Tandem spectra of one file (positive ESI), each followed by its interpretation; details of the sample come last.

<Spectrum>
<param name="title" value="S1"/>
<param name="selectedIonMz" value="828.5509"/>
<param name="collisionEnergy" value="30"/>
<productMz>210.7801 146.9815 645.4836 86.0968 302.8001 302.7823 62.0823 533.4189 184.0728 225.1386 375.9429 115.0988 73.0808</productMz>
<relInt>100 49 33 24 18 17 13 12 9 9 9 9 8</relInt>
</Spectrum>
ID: Tentative composition C46H80NNaO8P+. A better scan would help confirm this. Some main peaks are unassigned, so the spectrum may be mixed. Elutes at 10.6 min.

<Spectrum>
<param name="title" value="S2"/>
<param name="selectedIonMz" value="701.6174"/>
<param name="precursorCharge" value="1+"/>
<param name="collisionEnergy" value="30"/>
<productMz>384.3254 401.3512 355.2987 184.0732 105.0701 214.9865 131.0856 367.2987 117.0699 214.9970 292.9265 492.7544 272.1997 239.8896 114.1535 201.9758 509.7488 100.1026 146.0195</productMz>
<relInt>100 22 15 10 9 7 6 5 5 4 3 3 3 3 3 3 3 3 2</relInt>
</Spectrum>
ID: Tentative composition C44H81N2O4+. Elutes at 10.7 min.

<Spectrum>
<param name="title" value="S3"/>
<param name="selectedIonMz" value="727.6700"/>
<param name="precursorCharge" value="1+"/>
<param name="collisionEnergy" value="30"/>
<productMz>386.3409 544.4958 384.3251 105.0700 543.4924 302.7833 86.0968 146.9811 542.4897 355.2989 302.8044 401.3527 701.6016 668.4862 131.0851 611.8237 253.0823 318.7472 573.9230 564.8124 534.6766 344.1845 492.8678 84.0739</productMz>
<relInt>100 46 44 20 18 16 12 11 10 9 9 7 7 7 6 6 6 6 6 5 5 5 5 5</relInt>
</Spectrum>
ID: Unassigned. The spectrum may be mixed. Elutes at 10.7 min.

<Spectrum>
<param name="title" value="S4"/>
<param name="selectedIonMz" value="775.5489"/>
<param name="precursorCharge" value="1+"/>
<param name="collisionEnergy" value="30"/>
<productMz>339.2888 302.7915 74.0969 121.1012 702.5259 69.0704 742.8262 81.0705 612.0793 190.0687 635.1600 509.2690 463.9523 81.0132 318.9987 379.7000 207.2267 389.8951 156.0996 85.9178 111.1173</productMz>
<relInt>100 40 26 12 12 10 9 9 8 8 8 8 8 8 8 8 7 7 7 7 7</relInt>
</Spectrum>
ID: Tentative composition C42H80O10P+. Another ion of the same compound would help confirm this. Elutes at 10.7 min.

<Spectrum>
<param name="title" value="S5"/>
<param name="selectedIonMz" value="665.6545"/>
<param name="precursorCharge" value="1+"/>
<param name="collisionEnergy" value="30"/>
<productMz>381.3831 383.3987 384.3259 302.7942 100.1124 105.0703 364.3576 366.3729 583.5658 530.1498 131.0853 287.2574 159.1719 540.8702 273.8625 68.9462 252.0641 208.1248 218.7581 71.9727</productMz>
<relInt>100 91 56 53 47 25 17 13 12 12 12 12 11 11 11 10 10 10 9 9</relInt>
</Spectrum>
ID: Tentative composition C42H85N2O3+. The spectrum may be mixed. Elutes at 10.7 min.

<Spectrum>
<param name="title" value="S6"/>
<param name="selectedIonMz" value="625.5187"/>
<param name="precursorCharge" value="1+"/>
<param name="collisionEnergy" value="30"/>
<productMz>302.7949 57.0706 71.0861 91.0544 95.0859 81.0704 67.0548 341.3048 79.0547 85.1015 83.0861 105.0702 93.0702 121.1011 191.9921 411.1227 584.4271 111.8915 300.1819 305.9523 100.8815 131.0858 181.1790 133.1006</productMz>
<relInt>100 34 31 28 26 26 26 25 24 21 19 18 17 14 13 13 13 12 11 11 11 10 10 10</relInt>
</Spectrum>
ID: Tentative composition C41H69O4+. This spectrum alone may not be enough to confirm it. Elutes at 10.7 min.
Peak assignments: 57.0706: C4H9+; 67.0548: C5H7+; 71.0861: C5H11+; 79.0547: C6H7+; 81.0704: C6H9+; 83.0861: C6H11+; 85.1015: C6H13+; 91.0544: C7H7+; 93.0702: C7H9+; 95.0859: C7H11+; 105.0702: C8H9+; 121.1011: C9H13+; 131.0858: C10H11+; 133.1006: C10H13+; 341.3048: C21H41O3+

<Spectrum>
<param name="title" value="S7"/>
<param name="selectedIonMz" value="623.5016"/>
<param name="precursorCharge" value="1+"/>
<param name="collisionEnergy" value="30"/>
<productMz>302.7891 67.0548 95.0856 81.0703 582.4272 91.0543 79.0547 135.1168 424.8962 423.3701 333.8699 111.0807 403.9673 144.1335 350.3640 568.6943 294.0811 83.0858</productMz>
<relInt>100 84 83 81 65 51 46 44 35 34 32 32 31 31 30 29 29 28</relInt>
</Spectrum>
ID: The ion is C41H67O4+. Class: Glycerolipids. A better scan would help confirm this. Elutes at 10.7 min.
Peak assignments: 67.0548: C5H7+; 79.0547: C6H7+; 81.0703: C6H9+; 83.0858: C6H11+; 91.0543: C7H7+; 95.0856: C7H11+; 111.0807: C7H11O+; 135.1168: C10H15+

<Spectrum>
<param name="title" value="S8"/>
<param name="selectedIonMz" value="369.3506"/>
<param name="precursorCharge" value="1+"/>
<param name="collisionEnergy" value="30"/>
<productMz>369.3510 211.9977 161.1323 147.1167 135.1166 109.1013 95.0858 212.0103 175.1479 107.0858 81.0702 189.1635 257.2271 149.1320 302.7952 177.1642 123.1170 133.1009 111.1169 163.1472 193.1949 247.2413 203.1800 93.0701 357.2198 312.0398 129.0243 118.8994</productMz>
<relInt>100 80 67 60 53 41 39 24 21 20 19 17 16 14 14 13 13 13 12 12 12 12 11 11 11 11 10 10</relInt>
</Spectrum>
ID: The ion is C27H45+. Class: Steroids and steroid derivatives. A better scan would help confirm this. Elutes at 10.7 min.
Chance of each structure: 6% 5-beta-cholestan-3-beta,6-beta-diol, CC(C)CCCC(C)C1CCC2C3CC(O)C4CC(O)CCC4(C)C3CCC12C as [M+H-2H2O]+; 6% Cholesterol, CC(C)CCCC(C)C1CCC2C3CC=C4CC(O)CCC4(C)C3CCC12C as [M+H-H2O]+; 4% 5beta-cholestane-3alpha,7alpha-diol, CC(C)CCCC(C)C1CCC2C3C(O)CC4CC(O)CCC4(C)C3CCC12C as [M+H-2H2O]+; 3% CC(C)CCCC(C)C1CCC2C3C(O)CC4=CCCCC4(C)C3CCC12C as [M+H-H2O]+; 81% other
Peak assignments: 81.0702: C6H9+; 93.0701: C7H9+; 95.0858: C7H11+; 107.0858: C8H11+; 109.1013: C8H13+; 111.1169: C8H15+; 123.1170: C9H15+; 133.1009: C10H13+; 135.1166: C10H15+; 147.1167: C11H15+; 149.1320: C11H17+; 161.1323: C12H17+; 175.1479: C13H19+ loss of C14H26; 177.1642: C13H21+ loss of C14H24; 189.1635: C14H21+ loss of C13H24; 193.1949: C14H25+ loss of C13H20; 203.1800: C15H23+ loss of C12H22; 257.2271: C19H29+ loss of C8H16; 369.3510: C27H45+ (precursor)

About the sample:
Mass spectrometer: Thermo Q Exactive HF-X Orbitrap
Sample metadata: method: data-dependent MS2, positive mode; run type: pooled QC; chromatography: Reversed phase; Thermo Accucore C30 (150 x 2.1mm,2.6um); material: Hep3B Cells
Data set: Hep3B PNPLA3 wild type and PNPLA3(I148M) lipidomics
